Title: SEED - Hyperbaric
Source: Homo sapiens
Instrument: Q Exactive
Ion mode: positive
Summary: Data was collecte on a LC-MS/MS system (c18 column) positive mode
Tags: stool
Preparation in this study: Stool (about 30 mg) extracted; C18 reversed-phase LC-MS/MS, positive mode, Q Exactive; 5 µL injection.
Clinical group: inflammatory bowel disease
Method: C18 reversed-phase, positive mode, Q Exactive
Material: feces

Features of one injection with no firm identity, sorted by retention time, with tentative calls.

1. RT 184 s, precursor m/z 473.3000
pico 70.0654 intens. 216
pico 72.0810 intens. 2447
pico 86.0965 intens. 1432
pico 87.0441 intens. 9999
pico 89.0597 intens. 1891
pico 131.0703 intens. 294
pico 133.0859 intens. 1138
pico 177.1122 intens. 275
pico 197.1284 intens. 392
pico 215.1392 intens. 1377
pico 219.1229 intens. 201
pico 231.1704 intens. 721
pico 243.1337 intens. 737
Fragments with one fitting formula: 133.0859 C6H13O3+, 89.0597 C4H9O2+, 87.0441 C4H7O2+, 86.0965 C5H12N+, 72.0810 C4H10N+. Commonly read as 89.0597 (polyethylene glycol unit), though other structures fit.

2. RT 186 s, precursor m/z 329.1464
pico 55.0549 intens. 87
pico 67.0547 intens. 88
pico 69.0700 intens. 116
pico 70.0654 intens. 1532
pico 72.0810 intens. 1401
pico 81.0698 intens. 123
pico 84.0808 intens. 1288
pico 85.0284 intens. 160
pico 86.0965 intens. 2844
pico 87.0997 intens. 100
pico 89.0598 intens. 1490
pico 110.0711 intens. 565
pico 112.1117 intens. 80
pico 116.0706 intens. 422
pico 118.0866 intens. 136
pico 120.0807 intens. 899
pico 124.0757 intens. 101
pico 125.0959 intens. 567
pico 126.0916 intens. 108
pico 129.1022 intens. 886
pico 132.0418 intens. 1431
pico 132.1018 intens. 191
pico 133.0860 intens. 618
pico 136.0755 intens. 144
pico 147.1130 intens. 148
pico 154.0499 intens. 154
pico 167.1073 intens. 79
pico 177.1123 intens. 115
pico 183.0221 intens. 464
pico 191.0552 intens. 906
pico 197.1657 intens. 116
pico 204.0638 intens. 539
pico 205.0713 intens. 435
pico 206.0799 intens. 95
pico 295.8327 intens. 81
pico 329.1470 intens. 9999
Fragments with one fitting formula: 154.0499 C7H8NO3+, 147.1130 C6H15N2O2+, 133.0860 C6H13O3+, 132.1018 C6H14NO2+, 129.1022 C6H13N2O+, 120.0807 C8H10N+, 116.0706 C5H10NO2+, 110.0711 C5H8N3+, 89.0598 C4H9O2+, 86.0965 C5H12N+, 85.0284 C4H5O2+, 84.0808 C5H10N+, 72.0810 C4H10N+, 70.0654 C4H8N+. Commonly read as 133.0860 (polyethylene glycol unit), 120.0807 (phenylalanine immonium), 110.0711 (histidine immonium), though other structures fit.

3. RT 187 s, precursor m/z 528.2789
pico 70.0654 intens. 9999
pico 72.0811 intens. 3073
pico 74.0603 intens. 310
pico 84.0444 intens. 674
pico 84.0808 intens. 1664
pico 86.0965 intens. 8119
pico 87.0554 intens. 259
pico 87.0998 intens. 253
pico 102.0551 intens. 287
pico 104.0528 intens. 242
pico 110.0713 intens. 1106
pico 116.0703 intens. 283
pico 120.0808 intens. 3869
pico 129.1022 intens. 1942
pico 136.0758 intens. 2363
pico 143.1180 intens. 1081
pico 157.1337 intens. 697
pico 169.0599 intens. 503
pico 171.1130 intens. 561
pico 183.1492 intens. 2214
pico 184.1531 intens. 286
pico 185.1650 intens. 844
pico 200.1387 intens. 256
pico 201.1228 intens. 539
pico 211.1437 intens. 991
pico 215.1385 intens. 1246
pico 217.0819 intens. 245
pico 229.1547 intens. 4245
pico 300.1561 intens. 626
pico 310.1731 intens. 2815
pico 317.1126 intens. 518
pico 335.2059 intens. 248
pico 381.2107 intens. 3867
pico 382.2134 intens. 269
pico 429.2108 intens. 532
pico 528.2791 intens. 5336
Likely formula C25H39N5O6 ([M+Na]+, ion C25H39N5NaO6+). Another ion of the same compound would help confirm this. Estimated probability 0.80.
Peak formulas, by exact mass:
- 528.2791: C25H39N5NaO6+ precursor
- 429.2108: C20H30N4NaO5+ (loss of C5H9NO)
- 381.2107: C16H30N4NaO5+
- 317.1126: C16H17N2O5+
- 229.1547: C11H21N2O3+
- 215.1385: C10H19N2O3+
- 211.1437: C11H19N2O2+
- 201.1228: C9H17N2O3+
- 185.1650: C10H21N2O+
- 183.1492: C10H19N2O+
- 171.1130: C8H15N2O2+
- 169.0599: C7H9N2O3+
- 157.1337: C8H17N2O+
- 143.1180: C7H15N2O+
- 136.0758: C8H10NO+
- 129.1022: C6H13N2O+
- 120.0808: C8H10N+
- 110.0713: C5H8N3+
- 86.0965: C5H12N+
- 84.0808: C5H10N+
- 84.0444: C4H6NO+
- 72.0811: C4H10N+
- 70.0654: C4H8N+

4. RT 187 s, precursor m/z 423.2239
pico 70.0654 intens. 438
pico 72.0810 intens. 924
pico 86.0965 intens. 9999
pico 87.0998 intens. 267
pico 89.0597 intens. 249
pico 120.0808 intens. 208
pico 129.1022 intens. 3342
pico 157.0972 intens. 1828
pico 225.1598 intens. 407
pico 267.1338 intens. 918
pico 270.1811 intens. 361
Ion formula probably C20H31N4O6+. This spectrum alone may not be enough to confirm it. Estimated probability 0.68.
Structure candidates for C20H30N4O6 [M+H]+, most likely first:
- Glu-Lys-Phe, NCCCCC(NC(=O)C(N)CCC(=O)O)C(=O)NC(Cc1ccccc1)C(=O)O (0.46)
- not listed (0.54)
Peak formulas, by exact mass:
- 267.1338: C13H19N2O4+
- 225.1598: C12H21N2O2+
- 157.0972: C7H13N2O2+
- 129.1022: C6H13N2O+
- 86.0965: C5H12N+
- 72.0810: C4H10N+
- 70.0654: C4H8N+

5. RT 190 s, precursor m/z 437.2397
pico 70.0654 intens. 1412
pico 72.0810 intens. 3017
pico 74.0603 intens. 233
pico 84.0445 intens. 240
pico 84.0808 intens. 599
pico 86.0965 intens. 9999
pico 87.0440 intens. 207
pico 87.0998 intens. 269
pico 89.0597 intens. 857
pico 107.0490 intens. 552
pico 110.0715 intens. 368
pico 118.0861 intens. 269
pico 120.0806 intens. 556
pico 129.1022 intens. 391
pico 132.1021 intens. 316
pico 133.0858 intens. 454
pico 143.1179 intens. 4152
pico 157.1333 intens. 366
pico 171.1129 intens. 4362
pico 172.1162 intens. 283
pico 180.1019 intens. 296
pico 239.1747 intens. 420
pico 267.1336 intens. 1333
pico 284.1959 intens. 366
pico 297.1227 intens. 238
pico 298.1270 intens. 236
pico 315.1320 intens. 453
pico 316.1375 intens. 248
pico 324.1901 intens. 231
Fragments with one fitting formula: 171.1129 C8H15N2O2+, 143.1179 C7H15N2O+, 120.0806 C8H10N+, 107.0490 C7H7O+, 89.0597 C4H9O2+, 86.0965 C5H12N+, 84.0808 C5H10N+, 72.0810 C4H10N+, 70.0654 C4H8N+. Commonly read as 86.0965 (leucine or isoleucine immonium), though other structures fit. Candidate ion formulas, none certain: C21H33N4O6+ (score 0.22, explains 94%).

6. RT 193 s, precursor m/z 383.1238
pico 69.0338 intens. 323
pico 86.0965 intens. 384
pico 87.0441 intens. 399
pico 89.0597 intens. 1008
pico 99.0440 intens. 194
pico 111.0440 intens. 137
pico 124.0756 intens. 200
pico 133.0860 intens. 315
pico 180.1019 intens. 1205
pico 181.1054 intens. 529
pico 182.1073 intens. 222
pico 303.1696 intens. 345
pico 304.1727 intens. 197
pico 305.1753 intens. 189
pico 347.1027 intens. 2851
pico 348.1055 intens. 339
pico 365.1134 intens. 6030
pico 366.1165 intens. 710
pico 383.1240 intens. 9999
Ion formula probably C20H19N2O6+. Estimated probability 0.66.
Peak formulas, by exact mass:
- 383.1240: C20H19N2O6+ precursor
- 365.1134: C20H17N2O5+ (loss of H2O)
- 347.1027: C20H15N2O4+ (loss of 2 H2O)
- 180.1019: C10H14NO2+
- 89.0597: C4H9O2+
- 87.0441: C4H7O2+
- 69.0338: C4H5O+

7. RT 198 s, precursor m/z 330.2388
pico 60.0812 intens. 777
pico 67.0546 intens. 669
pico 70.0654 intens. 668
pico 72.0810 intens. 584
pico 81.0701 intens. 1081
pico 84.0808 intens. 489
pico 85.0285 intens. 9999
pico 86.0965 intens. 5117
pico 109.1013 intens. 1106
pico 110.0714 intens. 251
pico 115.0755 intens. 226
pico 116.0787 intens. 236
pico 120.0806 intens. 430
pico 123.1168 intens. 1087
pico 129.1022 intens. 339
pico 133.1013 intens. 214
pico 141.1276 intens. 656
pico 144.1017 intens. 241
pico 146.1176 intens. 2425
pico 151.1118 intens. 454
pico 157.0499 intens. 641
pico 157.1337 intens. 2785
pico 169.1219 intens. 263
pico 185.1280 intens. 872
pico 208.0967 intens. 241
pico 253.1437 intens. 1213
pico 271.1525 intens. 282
Likely formula C16H31N3O4 ([M+H]+, ion C16H32N3O4+). A better scan would help confirm this. Estimated probability 0.80.
Peak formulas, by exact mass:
- 185.1280: C9H17N2O2+
- 157.1337: C8H17N2O+
- 157.0499: C7H9O4+
- 151.1118: C10H15O+
- 146.1176: C7H16NO2+
- 141.1276: C9H17O+
- 123.1168: C9H15+
- 120.0806: C8H10N+
- 109.1013: C8H13+
- 86.0965: C5H12N+
- 85.0285: C4H5O2+
- 84.0808: C5H10N+
- 81.0701: C6H9+
- 72.0810: C4H10N+
- 70.0654: C4H8N+
- 67.0546: C5H7+
- 60.0812: C3H10N+

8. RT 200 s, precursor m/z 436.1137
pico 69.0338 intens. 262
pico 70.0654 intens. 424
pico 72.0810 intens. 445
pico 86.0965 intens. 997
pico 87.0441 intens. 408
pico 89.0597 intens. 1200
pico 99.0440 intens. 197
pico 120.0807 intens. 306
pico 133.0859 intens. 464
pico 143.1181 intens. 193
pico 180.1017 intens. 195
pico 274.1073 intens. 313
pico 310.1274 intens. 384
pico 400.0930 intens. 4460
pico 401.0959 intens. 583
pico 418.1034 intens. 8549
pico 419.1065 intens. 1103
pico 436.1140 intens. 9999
Losses from the precursor: H2O to 418.1034, 2 H2O to 400.0930. Candidate ion formulas, none certain: C22H18N3O7+ (score 0.84, explains 83%). Top candidate: [M+H]+ of C22H17N3O7. If C22H18N3O7+: peaks explained: 418.1034 C22H16N3O6+, 400.0930 C22H14N3O5+, 89.0597 C4H9O2+, 87.0441 C4H7O2+, 70.0654 C4H8N+.
